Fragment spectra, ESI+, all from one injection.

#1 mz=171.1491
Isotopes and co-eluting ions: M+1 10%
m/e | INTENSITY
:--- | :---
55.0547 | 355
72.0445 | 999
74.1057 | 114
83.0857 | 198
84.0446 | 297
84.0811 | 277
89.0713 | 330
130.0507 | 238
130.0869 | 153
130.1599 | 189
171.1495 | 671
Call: [M+H]+ of C9H18N2O; best candidate, uncertain: 3-Cyclohexyl-1,1-dimethylurea, CN(C)C(=O)NC1CCCCC1. It comes off at 1415 s. Collision energy 53.
Ranked candidates for C9H18N2O [M+H]+: 0.61 3-Cyclohexyl-1,1-dimethylurea, CN(C)C(=O)NC1CCCCC1; 0.10 N,N,4,4,6-pentamethyl-5,6-dihydro-1,3-oxazin-2-amine, CC1CC(C)(C)N=C(N(C)C)O1; 0.29 other
Peaks: 55.0547: C4H7+; 72.0445: C3H6NO+; 83.0857: C6H11+; 84.0446: C4H6NO+; 84.0811: C5H10N+; 89.0713: C3H9N2O+; 171.1495: precursor

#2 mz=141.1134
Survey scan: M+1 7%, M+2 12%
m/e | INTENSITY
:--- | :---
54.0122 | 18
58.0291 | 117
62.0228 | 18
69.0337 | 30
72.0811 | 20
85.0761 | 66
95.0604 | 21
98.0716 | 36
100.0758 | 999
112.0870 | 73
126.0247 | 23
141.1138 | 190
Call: The ion is C6H13N4+. It comes off at 1411 s. Collision energy 53.

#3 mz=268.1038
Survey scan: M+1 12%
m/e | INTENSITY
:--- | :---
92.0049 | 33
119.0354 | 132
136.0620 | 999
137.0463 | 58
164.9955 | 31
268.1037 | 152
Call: Likely Adenosine, Nc1ncnc2c1ncn2C1OC(CO)C(O)C1O (C10H13N5O4, [M+H]+). Likely class: Purine nucleosides. It comes off at 1418 s. Collision energy 53.
Ranked candidates for C10H13N5O4 [M+H]+: 0.84 Adenosine, Nc1ncnc2c1ncn2C1OC(CO)C(O)C1O; 0.16 other
Peaks: 119.0354: C5H3N4+; 136.0620: C5H6N5+ protonated adenine; 137.0463: C5H5N4O+; 268.1037: precursor

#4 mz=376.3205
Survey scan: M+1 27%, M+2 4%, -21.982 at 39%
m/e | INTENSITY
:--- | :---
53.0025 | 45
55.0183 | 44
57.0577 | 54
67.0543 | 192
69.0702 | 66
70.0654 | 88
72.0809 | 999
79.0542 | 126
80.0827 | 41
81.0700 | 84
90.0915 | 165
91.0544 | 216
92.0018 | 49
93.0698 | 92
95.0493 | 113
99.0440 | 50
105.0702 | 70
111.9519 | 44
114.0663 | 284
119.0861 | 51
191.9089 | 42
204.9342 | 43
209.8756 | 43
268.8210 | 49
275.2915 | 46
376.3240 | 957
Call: Fragments with one fitting formula: 119.0861 C9H11+, 114.0663 C4H8N3O+, 105.0702 C8H9+, 95.0493 C6H7O+, 93.0698 C7H9+, 91.0544 C7H7+, 90.0915 C4H12NO+, 81.0700 C6H9+, 79.0542 C6H7+, 72.0809 C4H10N+, 70.0654 C4H8N+, 69.0702 C5H9+, 67.0543 C5H7+. Commonly read as 91.0544 (benzyl or tropylium), though other structures fit. Formula: undetermined. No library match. It comes off at 1418 s. Collision energy 53.

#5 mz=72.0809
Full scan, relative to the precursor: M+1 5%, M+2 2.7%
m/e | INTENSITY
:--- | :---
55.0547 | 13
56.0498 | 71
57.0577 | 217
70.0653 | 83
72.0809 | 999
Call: The ion is C4H10N+. It comes off at 1411 s. Collision energy 53.
Peaks: 55.0547: C4H7+; 56.0498: C3H6N+; 72.0809: precursor

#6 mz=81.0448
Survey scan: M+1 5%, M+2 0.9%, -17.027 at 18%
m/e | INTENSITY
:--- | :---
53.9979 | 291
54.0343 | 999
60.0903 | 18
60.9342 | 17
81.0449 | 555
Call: Best ion formula, uncertain: C4H5N2+. It comes off at 1424 s. Collision energy 53.
Ranked candidates for C4H4N2 [M+H]+: 0.35 Pyrimidine, c1cncnc1; 0.08 Pyrazine, c1cnccn1; 0.04 Pyridazine, c1ccnnc1; 0.53 other
Peaks: 54.0343: C3H4N+; 81.0449: precursor

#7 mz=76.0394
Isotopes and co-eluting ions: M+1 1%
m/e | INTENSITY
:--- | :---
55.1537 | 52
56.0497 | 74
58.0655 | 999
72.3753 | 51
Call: The ion is C2H6NO2+. Some main peaks are unassigned, so the spectrum may be mixed. It comes off at 1424 s. Collision energy 53.

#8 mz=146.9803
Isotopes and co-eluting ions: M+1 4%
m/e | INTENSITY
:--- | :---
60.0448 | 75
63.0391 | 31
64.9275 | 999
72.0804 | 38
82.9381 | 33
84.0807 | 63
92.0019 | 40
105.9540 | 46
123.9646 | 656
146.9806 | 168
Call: Reads as inorganic or metal-containing ion. It comes off at 1421 s. Collision energy 53.

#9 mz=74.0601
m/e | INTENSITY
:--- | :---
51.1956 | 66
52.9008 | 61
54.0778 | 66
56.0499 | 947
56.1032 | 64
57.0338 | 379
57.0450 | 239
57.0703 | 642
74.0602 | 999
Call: Ion C3H8NO+, likely [M+H]+ of C3H7NO; structure open. A better scan would help confirm this. The spectrum may be mixed. It comes off at 1418 s. Collision energy 53.
Ranked candidates for C3H7NO [M+H]+: 0.46 Aminoacetone, CC(=O)CN; 0.54 other
Peaks: 56.0499: C3H6N+; 57.0338: C3H5O+; 74.0602: precursor

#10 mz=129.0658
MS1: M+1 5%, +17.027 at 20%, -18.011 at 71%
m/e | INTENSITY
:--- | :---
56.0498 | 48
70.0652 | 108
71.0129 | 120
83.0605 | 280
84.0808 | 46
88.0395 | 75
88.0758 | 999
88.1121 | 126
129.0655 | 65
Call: Ion C5H9N2O2+, likely [M+H]+ of C5H8N2O2; structure open. Some main peaks are unassigned, so the spectrum may be mixed. It comes off at 1424 s. Collision energy 53.

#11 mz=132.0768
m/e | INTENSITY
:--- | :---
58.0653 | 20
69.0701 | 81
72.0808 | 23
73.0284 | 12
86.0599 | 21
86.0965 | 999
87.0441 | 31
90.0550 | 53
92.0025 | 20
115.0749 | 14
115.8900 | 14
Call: The ion is C4H10N3O2+. Some main peaks are unassigned, so the spectrum may be mixed. The spectrum may be mixed. It comes off at 1415 s. Collision energy 53.

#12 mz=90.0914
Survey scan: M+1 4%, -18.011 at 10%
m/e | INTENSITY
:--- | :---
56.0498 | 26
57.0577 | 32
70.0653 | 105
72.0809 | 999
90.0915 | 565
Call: Likely Dimethylethanolamine, CN(C)CCO (C4H11NO, [M+H]+). Likely class: Organonitrogen compounds. It comes off at 1417 s. Collision energy 53.
Ranked candidates for C4H11NO [M+H]+: 0.77 Dimethylethanolamine, CN(C)CCO; 0.23 other
Peaks: 72.0809: C4H10N+; 90.0915: precursor

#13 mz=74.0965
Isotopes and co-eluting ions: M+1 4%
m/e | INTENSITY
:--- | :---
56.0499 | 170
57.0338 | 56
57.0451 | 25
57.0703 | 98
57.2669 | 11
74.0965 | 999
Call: Best ion formula, uncertain: C4H12N+. It comes off at 1418 s. Collision energy 53.

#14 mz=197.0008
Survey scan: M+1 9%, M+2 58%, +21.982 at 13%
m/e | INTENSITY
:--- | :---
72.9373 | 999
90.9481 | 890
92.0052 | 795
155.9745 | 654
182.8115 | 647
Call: Reads as inorganic or metal-containing ion. It comes off at 1424 s. Collision energy 53.

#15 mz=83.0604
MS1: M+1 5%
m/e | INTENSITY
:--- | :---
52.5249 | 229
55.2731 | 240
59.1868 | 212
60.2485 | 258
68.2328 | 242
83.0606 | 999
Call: The ion is C4H7N2+. A better scan would help confirm this. Some main peaks are unassigned, so the spectrum may be mixed. It comes off at 1427 s. Collision energy 53.

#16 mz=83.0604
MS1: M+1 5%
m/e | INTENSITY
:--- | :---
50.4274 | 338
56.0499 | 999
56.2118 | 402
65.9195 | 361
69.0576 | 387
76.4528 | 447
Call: Ion C4H7N2+, likely [M+H]+ of C4H6N2; structure open. It comes off at 1418 s. Collision energy 53.

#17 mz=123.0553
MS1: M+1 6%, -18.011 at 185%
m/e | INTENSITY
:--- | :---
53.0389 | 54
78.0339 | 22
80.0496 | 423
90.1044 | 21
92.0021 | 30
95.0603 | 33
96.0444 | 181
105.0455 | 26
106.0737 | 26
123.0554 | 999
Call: [M+H]+ of C6H6N2O; best candidate, uncertain: Nicotinamide, NC(=O)c1cccnc1. It comes off at 1421 s. Collision energy 53.
Ranked candidates for C6H6N2O [M+H]+: 0.63 Nicotinamide, NC(=O)c1cccnc1; 0.37 other
Peaks: 53.0389: C4H5+; 78.0339: C5H4N+; 80.0496: C5H6N+; 95.0603: C5H7N2+; 96.0444: C5H6NO+; 105.0455: C6H5N2+; 123.0554: precursor

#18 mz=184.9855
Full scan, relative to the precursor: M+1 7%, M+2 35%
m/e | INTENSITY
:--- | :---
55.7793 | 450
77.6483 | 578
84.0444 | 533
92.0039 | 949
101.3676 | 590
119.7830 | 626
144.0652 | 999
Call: Reads as inorganic or metal-containing ion. A better scan would help confirm this. It comes off at 1418 s. Collision energy 53.

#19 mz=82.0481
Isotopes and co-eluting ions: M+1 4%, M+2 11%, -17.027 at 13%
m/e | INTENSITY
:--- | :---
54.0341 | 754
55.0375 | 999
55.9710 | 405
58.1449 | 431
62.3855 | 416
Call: The ion is C4H5N2+. The selected precursor is its M+1 isotope peak. It comes off at 1418 s. Collision energy 53.

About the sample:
MS platform: Thermo Q Exactive Orbitrap
Sample metadata: run type: pooled QC; chromatography: HILIC; Merck SeQuant ZIC-HILIC (150 x 2.1 mm, 5 µm); sample source: Quality Control; treatment group: Quality Control
Dataset: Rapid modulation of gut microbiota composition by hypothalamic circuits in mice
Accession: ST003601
